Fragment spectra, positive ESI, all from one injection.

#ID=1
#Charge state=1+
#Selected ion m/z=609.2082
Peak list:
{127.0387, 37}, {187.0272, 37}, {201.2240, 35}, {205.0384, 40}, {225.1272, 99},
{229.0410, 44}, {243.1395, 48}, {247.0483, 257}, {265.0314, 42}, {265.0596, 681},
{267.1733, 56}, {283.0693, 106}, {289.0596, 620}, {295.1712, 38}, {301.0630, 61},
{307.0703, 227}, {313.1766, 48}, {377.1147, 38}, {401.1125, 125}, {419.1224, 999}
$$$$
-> Tentative composition C29H35O14+. The selected precursor is its M+2 isotope peak. RT 4.9 min.

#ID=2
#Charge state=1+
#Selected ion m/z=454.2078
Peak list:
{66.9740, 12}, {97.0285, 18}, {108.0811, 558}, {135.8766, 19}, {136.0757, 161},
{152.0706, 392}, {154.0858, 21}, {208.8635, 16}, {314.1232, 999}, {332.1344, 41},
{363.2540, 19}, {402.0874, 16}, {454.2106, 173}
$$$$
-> Tentative formulas, best first: C22H32NO9+ (80% of fragment height). Under C22H32NO9+: peaks explained: 332.1344 C14H22NO8+, 314.1232 C14H20NO7+, 152.0706 C8H10NO2+. RT 4.9 min.

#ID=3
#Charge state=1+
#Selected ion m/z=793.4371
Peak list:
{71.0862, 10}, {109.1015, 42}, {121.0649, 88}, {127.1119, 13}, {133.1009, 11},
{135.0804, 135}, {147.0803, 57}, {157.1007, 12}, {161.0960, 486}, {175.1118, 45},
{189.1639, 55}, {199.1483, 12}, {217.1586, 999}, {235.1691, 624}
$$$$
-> Tentative composition C42H65O14+. Class: Prenol lipids. RT 4.9 min.
Assigned peaks: 235.1691 = C15H23O2+; 217.1586 = C15H21O+; 189.1639 = C14H21+; 175.1118 = C12H15O+; 161.0960 = C11H13O+; 147.0803 = C10H11O+; 135.0804 = C9H11O+; 121.0649 = C8H9O+; 109.1015 = C8H13+

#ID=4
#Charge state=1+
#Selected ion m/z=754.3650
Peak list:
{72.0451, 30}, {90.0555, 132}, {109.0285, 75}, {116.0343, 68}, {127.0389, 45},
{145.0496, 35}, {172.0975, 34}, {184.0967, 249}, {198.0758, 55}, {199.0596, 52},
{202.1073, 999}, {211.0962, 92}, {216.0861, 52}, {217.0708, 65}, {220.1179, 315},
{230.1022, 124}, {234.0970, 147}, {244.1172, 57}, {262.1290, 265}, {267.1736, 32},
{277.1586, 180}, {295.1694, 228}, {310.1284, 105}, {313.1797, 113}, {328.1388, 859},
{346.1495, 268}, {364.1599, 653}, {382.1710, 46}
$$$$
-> Tentative composition C37H56NO15+. RT 5.0 min.
Assigned peaks: 382.1710 = C15H28NO10+; 364.1599 = C15H26NO9+; 346.1495 = C15H24NO8+; 328.1388 = C15H22NO7+; 313.1797 = C20H25O3+; 310.1284 = C15H20NO6+; 295.1694 = C20H23O2+; 277.1586 = C20H21O+; 262.1290 = C11H20NO6+; 234.0970 = C9H16NO6+; 230.1022 = C10H16NO5+; 220.1179 = C9H18NO5+; 217.0708 = C9H13O6+; 211.0962 = C11H15O4+; 202.1073 = C9H16NO4+; 199.0596 = C9H11O5+; 198.0758 = C9H12NO4+; 184.0967 = C9H14NO3+; 116.0343 = C4H6NO3+; 109.0285 = C6H5O2+; 90.0555 = C3H8NO2+

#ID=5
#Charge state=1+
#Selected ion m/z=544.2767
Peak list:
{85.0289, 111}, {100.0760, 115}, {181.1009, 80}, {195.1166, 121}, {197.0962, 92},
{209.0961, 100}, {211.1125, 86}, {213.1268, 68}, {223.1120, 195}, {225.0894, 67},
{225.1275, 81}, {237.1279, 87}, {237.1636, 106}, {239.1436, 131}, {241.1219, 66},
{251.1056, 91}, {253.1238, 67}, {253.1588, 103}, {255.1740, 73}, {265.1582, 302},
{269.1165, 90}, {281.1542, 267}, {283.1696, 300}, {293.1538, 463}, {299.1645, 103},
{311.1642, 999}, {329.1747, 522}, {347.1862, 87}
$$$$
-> Likely formula C26H38O11 ([M+NH4]+, ion C26H42NO11+). RT 5.0 min.
Assigned peaks: 347.1862 = C20H27O5+; 299.1645 = C19H23O3+; 293.1538 = C20H21O2+; 283.1696 = C19H23O2+; 281.1542 = C19H21O2+; 265.1582 = C19H21O+; 255.1740 = C18H23O+; 253.1588 = C18H21O+; 253.1238 = C17H17O2+; 241.1219 = C16H17O2+; 239.1436 = C17H19O+; 237.1636 = C18H21+; 237.1279 = C17H17O+; 225.1275 = C16H17O+; 223.1120 = C16H15O+; 211.1125 = C15H15O+; 209.0961 = C15H13O+; 197.0962 = C14H13O+; 195.1166 = C15H15+; 181.1009 = C14H13+; 85.0289 = C4H5O2+

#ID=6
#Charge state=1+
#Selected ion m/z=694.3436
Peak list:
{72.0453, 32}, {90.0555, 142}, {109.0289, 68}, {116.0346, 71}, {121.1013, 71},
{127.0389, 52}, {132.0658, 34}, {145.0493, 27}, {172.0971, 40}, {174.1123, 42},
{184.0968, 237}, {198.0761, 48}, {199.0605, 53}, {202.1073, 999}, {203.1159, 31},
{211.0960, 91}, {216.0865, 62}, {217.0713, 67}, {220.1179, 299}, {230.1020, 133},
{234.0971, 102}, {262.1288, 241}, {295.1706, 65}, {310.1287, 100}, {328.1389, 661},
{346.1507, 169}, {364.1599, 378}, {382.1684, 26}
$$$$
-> Tentative formulas, best first: C35H52NO13+ (96% of fragment height). Under C35H52NO13+: peaks explained: 364.1599 C15H26NO9+, 346.1507 C15H24NO8+, 328.1389 C15H22NO7+, 310.1287 C15H20NO6+, 295.1706 C20H23O2+, 262.1288 C11H20NO6+, 234.0971 C9H16NO6+, 230.1020 C10H16NO5+, 220.1179 C9H18NO5+, 217.0713 C9H13O6+, 216.0865 C9H14NO5+, 202.1073 C9H16NO4+, 199.0605 C9H11O5+, 198.0761 C9H12NO4+, 184.0968 C9H14NO3+, 174.1123 C8H16NO3+, 121.1013 C9H13+, 116.0346 C4H6NO3+, 109.0289 C6H5O2+, 90.0555 C3H8NO2+. RT 5.0 min.

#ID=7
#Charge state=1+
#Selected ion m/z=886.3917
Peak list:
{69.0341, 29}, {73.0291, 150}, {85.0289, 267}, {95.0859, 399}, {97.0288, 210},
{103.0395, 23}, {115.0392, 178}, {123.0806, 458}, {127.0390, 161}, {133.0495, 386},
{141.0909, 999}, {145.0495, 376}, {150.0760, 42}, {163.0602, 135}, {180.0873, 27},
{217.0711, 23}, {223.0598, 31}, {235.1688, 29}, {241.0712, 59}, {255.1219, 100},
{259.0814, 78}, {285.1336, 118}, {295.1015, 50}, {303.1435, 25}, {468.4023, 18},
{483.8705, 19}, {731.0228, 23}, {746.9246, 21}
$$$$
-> Tentative composition C38H64NO22+. RT 5.0 min.
Assigned peaks: 285.1336 = C14H21O6+; 259.0814 = C11H15O7+; 241.0712 = C11H13O6+; 163.0602 = C6H11O5+; 150.0760 = C5H12NO4+; 145.0495 = C6H9O4+; 141.0909 = C8H13O2+; 133.0495 = C5H9O4+; 123.0806 = C8H11O+; 115.0392 = C5H7O3+; 97.0288 = C5H5O2+; 95.0859 = C7H11+; 85.0289 = C4H5O2+; 73.0291 = C3H5O2+

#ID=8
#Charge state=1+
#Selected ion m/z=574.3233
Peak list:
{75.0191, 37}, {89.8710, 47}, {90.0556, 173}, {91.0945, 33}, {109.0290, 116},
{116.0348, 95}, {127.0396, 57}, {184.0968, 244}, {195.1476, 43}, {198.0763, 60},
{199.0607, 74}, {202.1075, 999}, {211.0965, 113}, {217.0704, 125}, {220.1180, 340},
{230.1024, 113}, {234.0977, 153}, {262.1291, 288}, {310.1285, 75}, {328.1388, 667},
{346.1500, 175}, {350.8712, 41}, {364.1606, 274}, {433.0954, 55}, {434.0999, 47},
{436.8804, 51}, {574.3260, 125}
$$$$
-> Tentative composition C28H48NO11+. This scan alone may not settle the call. RT 5.1 min.
Assigned peaks: 574.3260 = C28H48NO11+ precursor; 364.1606 = C15H26NO9+; 346.1500 = C15H24NO8+; 328.1388 = C15H22NO7+; 310.1285 = C15H20NO6+; 262.1291 = C11H20NO6+; 234.0977 = C9H16NO6+; 230.1024 = C10H16NO5+; 220.1180 = C9H18NO5+; 217.0704 = C9H13O6+; 211.0965 = C11H15O4+; 202.1075 = C9H16NO4+; 199.0607 = C9H11O5+; 198.0763 = C9H12NO4+; 184.0968 = C9H14NO3+; 109.0290 = C6H5O2+

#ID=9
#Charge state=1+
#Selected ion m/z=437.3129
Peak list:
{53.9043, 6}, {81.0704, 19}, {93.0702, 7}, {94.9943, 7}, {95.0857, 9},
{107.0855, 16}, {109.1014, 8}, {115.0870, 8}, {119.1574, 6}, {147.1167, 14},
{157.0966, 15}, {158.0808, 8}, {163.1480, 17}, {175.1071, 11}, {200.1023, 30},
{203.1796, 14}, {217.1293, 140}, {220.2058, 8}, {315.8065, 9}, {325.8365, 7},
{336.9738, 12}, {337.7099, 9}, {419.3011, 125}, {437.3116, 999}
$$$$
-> Tentative composition C23H41N4O4+. RT 5.1 min.
Assigned peaks: 437.3116 = C23H41N4O4+ precursor; 419.3011 = C23H39N4O3+ (H2O lost); 220.2058 = C15H26N+; 217.1293 = C8H17N4O3+; 203.1796 = C15H23+; 163.1480 = C12H19+; 158.0808 = C7H12NO3+; 157.0966 = C7H13N2O2+; 147.1167 = C11H15+; 115.0870 = C5H11N2O+; 109.1014 = C8H13+; 107.0855 = C8H11+; 95.0857 = C7H11+; 93.0702 = C7H9+; 81.0704 = C6H9+

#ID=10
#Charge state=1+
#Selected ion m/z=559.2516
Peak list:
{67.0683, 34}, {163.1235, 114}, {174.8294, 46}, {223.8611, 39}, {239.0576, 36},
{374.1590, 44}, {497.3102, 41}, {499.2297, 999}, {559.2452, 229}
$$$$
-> Tentative composition C30H39O10+. This scan alone may not settle the call. RT 5.1 min.

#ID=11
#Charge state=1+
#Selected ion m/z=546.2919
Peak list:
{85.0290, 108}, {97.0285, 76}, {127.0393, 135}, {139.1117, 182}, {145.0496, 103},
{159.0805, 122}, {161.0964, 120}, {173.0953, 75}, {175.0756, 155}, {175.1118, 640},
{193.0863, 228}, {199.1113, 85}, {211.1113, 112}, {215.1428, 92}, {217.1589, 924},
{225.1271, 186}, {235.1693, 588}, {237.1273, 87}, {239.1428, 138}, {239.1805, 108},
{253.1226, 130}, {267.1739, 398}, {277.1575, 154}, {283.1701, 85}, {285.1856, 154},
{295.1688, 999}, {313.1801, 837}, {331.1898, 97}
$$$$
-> Tentative composition C26H44NO11+. RT 5.2 min.
Assigned peaks: 295.1688 = C20H23O2+; 285.1856 = C19H25O2+; 283.1701 = C19H23O2+; 267.1739 = C19H23O+; 253.1226 = C17H17O2+; 239.1805 = C18H23+; 239.1428 = C17H19O+; 237.1273 = C17H17O+; 235.1693 = C15H23O2+; 225.1271 = C16H17O+; 217.1589 = C15H21O+; 215.1428 = C15H19O+; 211.1113 = C15H15O+; 199.1113 = C14H15O+; 193.0863 = C11H13O3+; 175.1118 = C12H15O+; 175.0756 = C11H11O2+; 161.0964 = C11H13O+; 159.0805 = C11H11O+; 145.0496 = C6H9O4+; 139.1117 = C9H15O+; 97.0285 = C5H5O2+; 85.0290 = C4H5O2+

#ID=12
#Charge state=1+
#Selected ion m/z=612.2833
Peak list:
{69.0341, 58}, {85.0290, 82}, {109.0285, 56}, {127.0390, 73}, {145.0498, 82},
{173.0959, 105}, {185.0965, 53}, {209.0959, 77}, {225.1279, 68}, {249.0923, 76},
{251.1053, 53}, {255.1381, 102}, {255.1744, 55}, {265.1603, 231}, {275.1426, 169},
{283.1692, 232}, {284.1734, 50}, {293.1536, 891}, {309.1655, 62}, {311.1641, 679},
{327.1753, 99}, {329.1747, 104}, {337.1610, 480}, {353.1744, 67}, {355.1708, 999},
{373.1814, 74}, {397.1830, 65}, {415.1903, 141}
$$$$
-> Small ions: 85.0290 C4H5O2+, 69.0341 C4H5O+. RT 5.2 min.

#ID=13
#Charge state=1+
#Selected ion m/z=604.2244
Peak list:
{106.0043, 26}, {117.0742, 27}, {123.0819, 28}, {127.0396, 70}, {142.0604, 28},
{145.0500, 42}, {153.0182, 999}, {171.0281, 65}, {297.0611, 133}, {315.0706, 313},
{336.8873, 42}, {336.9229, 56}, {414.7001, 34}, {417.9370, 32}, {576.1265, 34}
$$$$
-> Tentative composition C26H38NO15+. RT 5.2 min.
Assigned peaks: 315.0706 = C13H15O9+; 297.0611 = C13H13O8+; 153.0182 = C7H5O4+; 145.0500 = C6H9O4+

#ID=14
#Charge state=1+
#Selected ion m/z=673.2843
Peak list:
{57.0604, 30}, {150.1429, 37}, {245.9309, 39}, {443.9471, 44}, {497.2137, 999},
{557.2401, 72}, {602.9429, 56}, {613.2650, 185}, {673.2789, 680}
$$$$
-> Precursor loses C2H4O2 to 613.2650. Tentative formulas, best first: C33H46NaO13+ (63% of fragment height). RT 5.4 min.

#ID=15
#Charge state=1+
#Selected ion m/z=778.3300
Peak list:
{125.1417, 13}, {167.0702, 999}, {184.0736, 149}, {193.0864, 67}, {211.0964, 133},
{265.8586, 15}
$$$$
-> Likely formula C38H48O16 ([M+NH4]+, ion C38H52NO16+). This ion alone may not settle the call. RT 5.5 min.
Assigned peaks: 211.0964 = C11H15O4+; 193.0864 = C11H13O3+; 184.0736 = C9H12O4+•; 167.0702 = C9H11O3+

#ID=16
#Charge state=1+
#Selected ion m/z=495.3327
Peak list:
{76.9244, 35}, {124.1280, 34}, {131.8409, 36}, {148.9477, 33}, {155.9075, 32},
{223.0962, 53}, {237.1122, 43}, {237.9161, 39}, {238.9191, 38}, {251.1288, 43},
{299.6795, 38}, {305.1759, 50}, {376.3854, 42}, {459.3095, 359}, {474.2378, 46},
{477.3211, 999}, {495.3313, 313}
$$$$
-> Tentative composition C28H47O7+. RT 5.5 min.
Assigned peaks: 495.3313 = C28H47O7+ precursor; 477.3211 = C28H45O6+ (H2O lost); 459.3095 = C28H43O5+ (2 H2O lost); 305.1759 = C18H25O4+; 251.1288 = C14H19O4+; 237.1122 = C13H17O4+; 223.0962 = C12H15O4+

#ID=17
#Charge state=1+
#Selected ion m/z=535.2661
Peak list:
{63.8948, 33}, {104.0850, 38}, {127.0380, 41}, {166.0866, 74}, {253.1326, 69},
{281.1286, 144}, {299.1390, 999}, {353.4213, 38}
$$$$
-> Tentative composition C25H41O12+. The selected precursor is its M+2 isotope peak. RT 5.6 min.

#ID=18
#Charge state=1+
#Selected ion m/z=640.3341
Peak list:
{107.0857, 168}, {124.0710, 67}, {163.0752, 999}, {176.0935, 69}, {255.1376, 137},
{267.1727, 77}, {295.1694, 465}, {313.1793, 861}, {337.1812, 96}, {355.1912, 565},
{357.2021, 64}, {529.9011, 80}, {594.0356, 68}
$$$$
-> Tentative composition C32H50NO12+. This ion alone may not settle the call. RT 5.8 min.
Assigned peaks: 355.1912 = C22H27O4+; 337.1812 = C22H25O3+; 313.1793 = C20H25O3+; 295.1694 = C20H23O2+; 255.1376 = C17H19O2+; 163.0752 = C10H11O2+; 107.0857 = C8H11+

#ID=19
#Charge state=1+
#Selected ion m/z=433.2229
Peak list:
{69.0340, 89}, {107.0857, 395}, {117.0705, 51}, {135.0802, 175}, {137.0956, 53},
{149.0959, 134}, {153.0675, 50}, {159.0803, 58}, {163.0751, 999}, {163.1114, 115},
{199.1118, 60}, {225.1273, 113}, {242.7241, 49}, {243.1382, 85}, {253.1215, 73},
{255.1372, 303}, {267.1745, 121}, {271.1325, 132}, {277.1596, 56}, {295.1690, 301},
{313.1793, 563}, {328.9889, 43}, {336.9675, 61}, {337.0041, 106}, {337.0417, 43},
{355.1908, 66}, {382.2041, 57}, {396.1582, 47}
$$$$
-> Tentative composition C24H33O7+. RT 5.8 min.
Assigned peaks: 355.1908 = C22H27O4+ (C2H6O3 lost); 313.1793 = C20H25O3+; 295.1690 = C20H23O2+; 271.1325 = C17H19O3+; 267.1745 = C19H23O+; 243.1382 = C16H19O2+; 225.1273 = C16H17O+; 199.1118 = C14H15O+; 163.1114 = C11H15O+; 163.0751 = C10H11O2+; 159.0803 = C11H11O+; 149.0959 = C10H13O+; 137.0956 = C9H13O+; 135.0802 = C9H11O+; 117.0705 = C9H9+; 107.0857 = C8H11+; 69.0340 = C4H5O+

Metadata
Species: Euphorbia tirucalli
Acquired on: Orbitrap Fusion
Setting: botanical garden, adult live plants
Material: leaf
Title: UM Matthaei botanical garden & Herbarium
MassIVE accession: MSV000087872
